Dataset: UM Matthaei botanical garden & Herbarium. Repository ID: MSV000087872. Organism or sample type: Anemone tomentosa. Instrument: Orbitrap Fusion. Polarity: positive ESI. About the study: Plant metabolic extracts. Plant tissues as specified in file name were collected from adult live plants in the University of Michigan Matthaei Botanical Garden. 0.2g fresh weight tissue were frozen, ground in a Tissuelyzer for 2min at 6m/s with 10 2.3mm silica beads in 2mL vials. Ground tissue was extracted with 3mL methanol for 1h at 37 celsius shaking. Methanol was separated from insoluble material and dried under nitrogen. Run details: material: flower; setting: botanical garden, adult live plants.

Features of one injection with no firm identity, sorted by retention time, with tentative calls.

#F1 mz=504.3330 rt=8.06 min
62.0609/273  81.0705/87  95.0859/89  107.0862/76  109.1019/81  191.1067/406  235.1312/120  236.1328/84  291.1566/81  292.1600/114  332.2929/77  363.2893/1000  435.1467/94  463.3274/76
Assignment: Best ion formula, uncertain: C29H46NO6+.

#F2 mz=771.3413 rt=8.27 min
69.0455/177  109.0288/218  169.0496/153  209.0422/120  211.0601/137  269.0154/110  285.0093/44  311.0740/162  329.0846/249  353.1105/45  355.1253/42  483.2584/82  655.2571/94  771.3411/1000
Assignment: Best ion formula, uncertain: C35H56NaO17+. Confidence 0.79.
Peak assignments: 109.0288 C6H5O2+ | 169.0496 C8H9O4+ | 209.0422 C8H10NaO5+ | 211.0601 C10H11O5+ | 269.0154 C7H9O11+ | 285.0093 C7H9O12+ | 311.0740 C12H16NaO8+ | 329.0846 C12H18NaO9+ | 355.1253 C13H23O11+ | 483.2584 C23H40NaO9+ | 771.3411 C35H56NaO17+ (precursor)
Candidates for C35H56O17 [M+Na]+, with the chance of each: CCC(C)CC(=O)OC1C(CO)OC(OC2(COC(C)=O)OC(COC(C)=O)C(O)C2OC(C)=O)C(OC(=O)C(C)CC)C1OC(=O)CC(C)CC, p=0.21 | something else, p=0.79

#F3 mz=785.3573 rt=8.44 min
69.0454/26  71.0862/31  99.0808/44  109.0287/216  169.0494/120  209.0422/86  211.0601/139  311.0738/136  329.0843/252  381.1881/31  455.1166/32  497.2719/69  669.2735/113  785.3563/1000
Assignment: Ion C36H58NaO17+, likely [M+Na]+ of C36H58O17; structure open. A better scan would help confirm this. Confidence 0.74.
Peak assignments: 71.0862 C5H11+ | 99.0808 C6H11O+ | 109.0287 C6H5O2+ | 169.0494 C8H9O4+ | 209.0422 C8H10NaO5+ | 211.0601 C10H11O5+ | 455.1166 C18H24NaO12+ | 669.2735 C30H46NaO15+ | 785.3563 C36H58NaO17+ (precursor)
